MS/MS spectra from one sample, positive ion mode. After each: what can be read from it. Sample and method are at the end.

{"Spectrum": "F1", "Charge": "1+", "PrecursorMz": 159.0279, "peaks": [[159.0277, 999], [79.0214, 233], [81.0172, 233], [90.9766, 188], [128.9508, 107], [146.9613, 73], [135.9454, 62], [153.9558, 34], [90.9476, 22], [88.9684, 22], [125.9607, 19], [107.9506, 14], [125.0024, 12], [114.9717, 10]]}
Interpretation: Reads as inorganic or metal-containing ion. Eluted at 30 s.

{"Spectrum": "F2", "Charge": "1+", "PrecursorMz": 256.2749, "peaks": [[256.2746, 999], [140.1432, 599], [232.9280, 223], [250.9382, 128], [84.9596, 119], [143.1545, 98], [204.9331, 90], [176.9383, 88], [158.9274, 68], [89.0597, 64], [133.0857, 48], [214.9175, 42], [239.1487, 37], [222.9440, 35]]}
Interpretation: Fragments with one fitting formula: 143.1545 C8H19N2+, 140.1432 C9H18N+. Formula: undetermined. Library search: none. Eluted at 139 s.

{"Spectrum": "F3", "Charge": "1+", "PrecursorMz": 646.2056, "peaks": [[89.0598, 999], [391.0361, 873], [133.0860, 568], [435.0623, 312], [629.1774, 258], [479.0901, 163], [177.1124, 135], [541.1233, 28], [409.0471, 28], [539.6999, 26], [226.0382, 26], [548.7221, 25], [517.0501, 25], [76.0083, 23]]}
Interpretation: Losses from the precursor: NH3 to 629.1774. Fragments with one fitting formula: 133.0860 C6H13O3+, 89.0598 C4H9O2+. Candidate ion formulas, none certain: C30H36N3O11S+ 0.24. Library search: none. Eluted at 281 s.

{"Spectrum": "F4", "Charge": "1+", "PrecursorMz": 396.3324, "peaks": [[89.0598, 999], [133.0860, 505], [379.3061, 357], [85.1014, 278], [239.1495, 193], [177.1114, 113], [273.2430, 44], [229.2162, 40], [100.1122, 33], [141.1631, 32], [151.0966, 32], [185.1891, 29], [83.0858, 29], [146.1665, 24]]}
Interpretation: [M+NH4]+ of C20H42O6; a weak lead is 2-[2-[2-[2-(2-decoxyethoxy)ethoxy]ethoxy]ethoxy]ethanol, CCCCCCCCCCOCCOCCOCCOCCOCCO or something close to it. Likely class: Organooxygen compounds. Eluted at 300 s.
Peak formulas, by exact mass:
85.1014 C6H13+
89.0598 C4H9O2+
133.0860 C6H13O3+
177.1114 C8H17O4+
239.1495 C10H23O6+
379.3061 C20H43O6+
Possible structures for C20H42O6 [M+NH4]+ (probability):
51% 2-[2-[2-[2-(2-decoxyethoxy)ethoxy]ethoxy]ethoxy]ethanol, CCCCCCCCCCOCCOCCOCCOCCOCCO
6% CCCCC(C)CCCCOCCOCCOCCOCCOCCO
5% CCCCCCC(C)CCOCCOCCOCCOCCOCCO
4% CC(C)CCCCCCCOCCOCCOCCOCCOCCO
4% CCCCCC(C)CCCOCCOCCOCCOCCOCCO
30% not listed

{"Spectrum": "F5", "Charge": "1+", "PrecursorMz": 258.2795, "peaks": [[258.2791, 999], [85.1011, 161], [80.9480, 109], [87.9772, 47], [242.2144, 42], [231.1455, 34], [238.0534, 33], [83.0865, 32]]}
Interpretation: Tentative composition C16H36NO+. Eluted at 310 s.

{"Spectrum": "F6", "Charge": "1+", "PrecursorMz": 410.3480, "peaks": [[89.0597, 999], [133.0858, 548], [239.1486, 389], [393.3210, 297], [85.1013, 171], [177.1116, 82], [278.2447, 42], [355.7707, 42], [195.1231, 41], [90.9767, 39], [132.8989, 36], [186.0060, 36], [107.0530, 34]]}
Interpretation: [M+NH4]+ of C21H44O6; a weak lead is 2-[2-[2-[2-(2-undecoxyethoxy)ethoxy]ethoxy]ethoxy]ethanol, CCCCCCCCCCCOCCOCCOCCOCCOCCO or something close to it. Likely class: Organooxygen compounds. Eluted at 322 s.
Peak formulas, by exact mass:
85.1013 C6H13+
195.1231 C8H19O5+
239.1486 C10H23O6+
393.3210 C21H45O6+
Possible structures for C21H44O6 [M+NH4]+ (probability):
66% 2-[2-[2-[2-(2-undecoxyethoxy)ethoxy]ethoxy]ethoxy]ethanol, CCCCCCCCCCCOCCOCCOCCOCCOCCO
5% CC(C)CCCCCCCCOCCOCCOCCOCCOCCO
29% not listed

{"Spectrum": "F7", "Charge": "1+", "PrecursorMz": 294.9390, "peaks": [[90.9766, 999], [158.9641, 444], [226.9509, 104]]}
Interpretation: Reads as inorganic or metal-containing ion. Eluted at 331 s.

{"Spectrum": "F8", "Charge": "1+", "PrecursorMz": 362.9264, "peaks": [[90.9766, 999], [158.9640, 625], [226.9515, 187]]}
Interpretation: Reads as inorganic or metal-containing ion. Eluted at 334 s.

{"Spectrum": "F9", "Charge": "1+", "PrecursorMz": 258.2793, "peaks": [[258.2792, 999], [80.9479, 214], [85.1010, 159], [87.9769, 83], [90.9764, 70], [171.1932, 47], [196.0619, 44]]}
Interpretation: Tentative composition C16H36NO+. A better scan would help confirm this. Eluted at 473 s.

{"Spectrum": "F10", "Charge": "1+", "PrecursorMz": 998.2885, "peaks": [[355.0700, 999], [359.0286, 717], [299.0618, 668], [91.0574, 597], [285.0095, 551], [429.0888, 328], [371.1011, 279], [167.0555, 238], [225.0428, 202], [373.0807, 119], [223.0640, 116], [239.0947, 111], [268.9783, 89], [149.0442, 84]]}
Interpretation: Reads as siloxane background ion. Eluted at 621 s.

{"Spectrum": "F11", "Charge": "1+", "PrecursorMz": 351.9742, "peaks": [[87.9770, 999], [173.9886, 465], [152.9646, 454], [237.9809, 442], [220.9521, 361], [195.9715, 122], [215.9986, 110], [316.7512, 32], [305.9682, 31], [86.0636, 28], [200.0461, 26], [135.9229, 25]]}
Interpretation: Reads as inorganic or metal-containing ion. Eluted at 647 s.

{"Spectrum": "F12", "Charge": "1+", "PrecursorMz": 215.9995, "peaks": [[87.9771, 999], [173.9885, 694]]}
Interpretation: Reads as inorganic or metal-containing ion. Eluted at 680 s.

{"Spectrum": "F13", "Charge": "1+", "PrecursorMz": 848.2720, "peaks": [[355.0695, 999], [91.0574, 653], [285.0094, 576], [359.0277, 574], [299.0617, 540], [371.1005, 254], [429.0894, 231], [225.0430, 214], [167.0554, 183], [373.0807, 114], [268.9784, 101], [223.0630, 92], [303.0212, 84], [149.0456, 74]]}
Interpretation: Reads as siloxane background ion. Eluted at 685 s.

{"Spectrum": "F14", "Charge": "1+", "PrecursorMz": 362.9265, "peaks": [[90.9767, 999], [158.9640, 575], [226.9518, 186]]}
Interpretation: Reads as inorganic or metal-containing ion. Eluted at 704 s.

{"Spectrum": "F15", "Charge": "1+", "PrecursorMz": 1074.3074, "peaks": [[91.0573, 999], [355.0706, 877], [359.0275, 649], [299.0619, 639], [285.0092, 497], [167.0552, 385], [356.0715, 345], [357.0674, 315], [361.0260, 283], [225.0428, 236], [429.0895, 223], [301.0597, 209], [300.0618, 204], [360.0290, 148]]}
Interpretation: Reads as siloxane background ion. Eluted at 710 s.

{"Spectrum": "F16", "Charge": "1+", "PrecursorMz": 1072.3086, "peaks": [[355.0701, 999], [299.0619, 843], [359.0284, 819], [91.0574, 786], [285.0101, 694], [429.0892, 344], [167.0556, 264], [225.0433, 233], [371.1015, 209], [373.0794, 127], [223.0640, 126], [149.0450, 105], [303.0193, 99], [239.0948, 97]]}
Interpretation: Reads as siloxane background ion. Eluted at 715 s.

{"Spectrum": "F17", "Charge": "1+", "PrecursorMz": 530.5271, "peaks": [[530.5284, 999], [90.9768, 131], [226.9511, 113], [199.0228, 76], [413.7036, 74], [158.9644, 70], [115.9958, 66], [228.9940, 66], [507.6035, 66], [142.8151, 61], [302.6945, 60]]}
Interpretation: Reads as inorganic or metal-containing ion. Eluted at 720 s.

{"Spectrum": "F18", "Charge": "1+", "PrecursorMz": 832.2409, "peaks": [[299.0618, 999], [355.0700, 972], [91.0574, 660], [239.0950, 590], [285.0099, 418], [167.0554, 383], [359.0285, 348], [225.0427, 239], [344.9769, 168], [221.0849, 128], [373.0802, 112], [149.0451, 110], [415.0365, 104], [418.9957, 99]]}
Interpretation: Reads as siloxane background ion. Eluted at 738 s.

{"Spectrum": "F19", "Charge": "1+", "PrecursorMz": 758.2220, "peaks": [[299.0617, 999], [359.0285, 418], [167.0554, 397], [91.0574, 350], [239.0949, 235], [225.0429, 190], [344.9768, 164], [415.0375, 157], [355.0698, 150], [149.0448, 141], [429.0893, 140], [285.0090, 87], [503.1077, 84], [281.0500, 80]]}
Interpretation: Reads as siloxane background ion. Eluted at 754 s.

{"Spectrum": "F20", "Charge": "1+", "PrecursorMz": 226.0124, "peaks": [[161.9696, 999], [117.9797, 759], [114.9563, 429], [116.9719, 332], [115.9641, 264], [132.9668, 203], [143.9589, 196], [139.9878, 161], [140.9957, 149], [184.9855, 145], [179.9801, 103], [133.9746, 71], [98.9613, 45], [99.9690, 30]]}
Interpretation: Reads as inorganic or metal-containing ion. Eluted at 825 s.

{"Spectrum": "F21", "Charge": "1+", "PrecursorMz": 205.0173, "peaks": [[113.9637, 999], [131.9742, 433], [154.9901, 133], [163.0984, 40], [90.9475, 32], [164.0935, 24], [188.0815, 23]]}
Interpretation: Reads as inorganic or metal-containing ion. Eluted at 826 s.

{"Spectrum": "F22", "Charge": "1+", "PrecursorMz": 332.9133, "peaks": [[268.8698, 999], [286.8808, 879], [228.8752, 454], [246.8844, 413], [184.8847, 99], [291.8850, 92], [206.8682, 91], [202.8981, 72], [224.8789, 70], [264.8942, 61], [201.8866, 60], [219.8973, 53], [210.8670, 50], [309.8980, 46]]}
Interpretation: Reads as inorganic or metal-containing ion. Eluted at 827 s.

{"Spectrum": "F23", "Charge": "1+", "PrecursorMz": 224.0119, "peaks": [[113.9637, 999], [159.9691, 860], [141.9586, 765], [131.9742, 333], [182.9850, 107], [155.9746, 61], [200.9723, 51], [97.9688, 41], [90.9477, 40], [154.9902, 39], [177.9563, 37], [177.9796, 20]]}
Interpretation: Reads as inorganic or metal-containing ion. Eluted at 827 s.

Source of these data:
Species: Tunicata
Acquired on: 6545 Q-TOF LC/MS
Preparation in this study: Tunicate extracts, some SPE fractions, analysed on an Agilent 6545 Q-TOF LC/MS.
Study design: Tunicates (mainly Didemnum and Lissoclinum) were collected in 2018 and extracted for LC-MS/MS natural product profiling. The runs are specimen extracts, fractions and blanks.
Method: Agilent 6545 Q-TOF LC/MS
Material: tunicate
Study: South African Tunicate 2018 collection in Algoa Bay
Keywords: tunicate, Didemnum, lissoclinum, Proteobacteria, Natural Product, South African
